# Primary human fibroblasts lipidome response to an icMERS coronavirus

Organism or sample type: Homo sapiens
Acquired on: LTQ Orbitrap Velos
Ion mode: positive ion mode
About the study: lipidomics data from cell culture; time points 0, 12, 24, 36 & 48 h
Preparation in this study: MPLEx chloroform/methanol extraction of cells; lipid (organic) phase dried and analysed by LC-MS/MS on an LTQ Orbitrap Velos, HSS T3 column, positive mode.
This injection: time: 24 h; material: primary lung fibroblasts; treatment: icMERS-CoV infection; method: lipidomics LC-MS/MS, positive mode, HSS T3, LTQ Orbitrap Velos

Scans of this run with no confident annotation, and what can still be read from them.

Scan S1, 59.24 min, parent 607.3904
383.1406,58 (C22H24O4P+)
439.2032,371 (C26H32O4P+ (loss of C12H24))
495.2657,999 (C30H40O4P+ (loss of C8H16))
551.3292,174 (C34H48O4P+ (loss of C4H8))
-> Likely formula C38H55O4P ([M+H]+, ion C38H56O4P+). Class: Organic phosphoric acids and derivatives. Confidence 0.88.
Candidates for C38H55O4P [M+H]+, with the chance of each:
  CC(C)(C)c1ccc(OP(=O)(Oc2ccc(C(C)(C)C)cc2C(C)(C)C)Oc2ccc(C(C)(C)C)cc2C(C)(C)C)cc1 (in silico): 0.16
  (2-tert-butylphenyl) bis(2,4-ditert-butylphenyl) phosphate, CC(C)(C)c1ccc(OP(=O)(Oc2ccccc2C(C)(C)C)Oc2ccc(C(C)(C)C)cc2C(C)(C)C)c(C(C)(C)C)c1: 0.04
  none of these: 0.80

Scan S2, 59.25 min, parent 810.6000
184.0163,999 (C7H7NO3P+)
626.5786,66
627.6027,30
749.6054,37
750.5896,371
751.6091,140
752.6293,57
-> Probably PC 38:4, C46H84NO8P, as [M+H]+. Confidence 0.84.

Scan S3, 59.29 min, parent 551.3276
383.1411,138 (C22H24O4P+ (loss of C12H24))
384.1447,22
439.2035,580 (C26H32O4P+ (loss of C8H16))
440.2072,107
495.2660,999 (C30H40O4P+ (loss of C4H8))
496.2692,216
551.3297,67 (C34H48O4P+ precursor)
-> Likely formula C34H47O4P ([M+H]+, ion C34H48O4P+). Confidence 0.74.
Candidates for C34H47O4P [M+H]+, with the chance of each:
  bis(2,4-ditert-butylphenyl) phenyl phosphate, CC(C)(C)c1ccc(OP(=O)(Oc2ccccc2)Oc2ccc(C(C)(C)C)cc2C(C)(C)C)c(C(C)(C)C)c1: 0.14
  CC(C)(C)c1ccc(OP(=O)(Oc2ccc(C(C)(C)C)cc2)Oc2ccc(C(C)(C)C)cc2C(C)(C)C)cc1 (in silico): 0.03
  none of these: 0.83

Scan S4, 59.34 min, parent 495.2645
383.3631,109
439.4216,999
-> Ion formula C30H40O4P+; adduct and structure open. This scan alone may not settle the call. Much of the strong signal is not assigned to this ion.

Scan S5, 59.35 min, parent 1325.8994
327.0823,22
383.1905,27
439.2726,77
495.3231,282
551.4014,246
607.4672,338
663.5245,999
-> Ion formula C84H127O8P2+; adduct and structure open. This ion alone may not settle the call. Much of the strong signal is not assigned to this ion.

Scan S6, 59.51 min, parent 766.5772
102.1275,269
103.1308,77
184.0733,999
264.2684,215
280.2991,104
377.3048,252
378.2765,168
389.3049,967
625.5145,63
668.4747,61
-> Low-mass fragments fit 102.1275 C6H16N+. No formula scored well. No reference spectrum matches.

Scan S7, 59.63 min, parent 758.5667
184.0000,999 (C3H7NO6P+)
489.2934,29
617.6158,575
659.6136,47
660.6304,67
698.5775,104
699.5635,41
-> Tentative composition C42H81NO8P+. This scan alone may not settle the call. Confidence 0.64.

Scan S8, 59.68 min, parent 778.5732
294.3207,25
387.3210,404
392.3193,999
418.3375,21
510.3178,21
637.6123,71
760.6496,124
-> A weak lead: PE 40:4, C45H82NO8P, [M+H-H2O]+. This scan alone may not settle the call. Confidence 0.65.

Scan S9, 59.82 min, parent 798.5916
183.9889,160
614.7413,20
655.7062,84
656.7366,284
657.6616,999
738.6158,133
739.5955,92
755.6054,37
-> Tentative composition C45H83NO8P+. The selected precursor is its M+2 isotope peak.

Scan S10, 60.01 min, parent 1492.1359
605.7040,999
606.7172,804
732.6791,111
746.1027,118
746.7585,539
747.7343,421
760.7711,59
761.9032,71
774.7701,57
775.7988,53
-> Tentative composition C82H161N2O16P2+. This ion alone may not settle the call. Much of the strong signal is not assigned to this ion.

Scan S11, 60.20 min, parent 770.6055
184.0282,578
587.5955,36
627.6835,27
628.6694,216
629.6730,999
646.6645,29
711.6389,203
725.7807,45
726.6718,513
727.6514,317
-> Tentative composition C44H85NO7P+. Much of the strong signal is not assigned to this ion.

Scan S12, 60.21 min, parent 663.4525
439.2030,134 (C26H32O4P+)
495.2653,999 (C30H40O4P+ (loss of C12H24))
551.3284,730 (C34H48O4P+ (loss of C8H16))
607.3907,202 (C38H56O4P+ (loss of C4H8))
-> [M+H]+ of C42H63O4P, probably Tris(2,4-di-tert-butylphenyl)phosphate, CC(C)(C)c1ccc(OP(=O)(Oc2ccc(C(C)(C)C)cc2C(C)(C)C)Oc2ccc(C(C)(C)C)cc2C(C)(C)C)c(C(C)(C)C)c1. Class: Organic phosphoric acids and derivatives. Confidence 0.80.
Candidates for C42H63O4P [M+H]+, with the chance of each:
  Tris(2,4-di-tert-butylphenyl)phosphate, CC(C)(C)c1ccc(OP(=O)(Oc2ccc(C(C)(C)C)cc2C(C)(C)C)Oc2ccc(C(C)(C)C)cc2C(C)(C)C)c(C(C)(C)C)c1: 0.80
  tris(3,5-ditert-butylphenyl) phosphate, CC(C)(C)c1cc(OP(=O)(Oc2cc(C(C)(C)C)cc(C(C)(C)C)c2)Oc2cc(C(C)(C)C)cc(C(C)(C)C)c2)cc(C(C)(C)C)c1: 0.04
  none of these: 0.16

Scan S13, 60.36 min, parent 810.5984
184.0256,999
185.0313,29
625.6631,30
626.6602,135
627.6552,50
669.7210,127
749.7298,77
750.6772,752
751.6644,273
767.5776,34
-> Tentative composition C46H85NO8P+. Much of the strong signal is not assigned to this ion.

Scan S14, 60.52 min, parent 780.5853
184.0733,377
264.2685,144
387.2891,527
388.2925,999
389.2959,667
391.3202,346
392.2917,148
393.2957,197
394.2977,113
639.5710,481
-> No formula scored well. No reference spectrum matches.

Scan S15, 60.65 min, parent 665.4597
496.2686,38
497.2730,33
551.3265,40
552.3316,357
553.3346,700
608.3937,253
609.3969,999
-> Tentative composition C42H64O4P+. The selected precursor is its M+2 isotope peak.
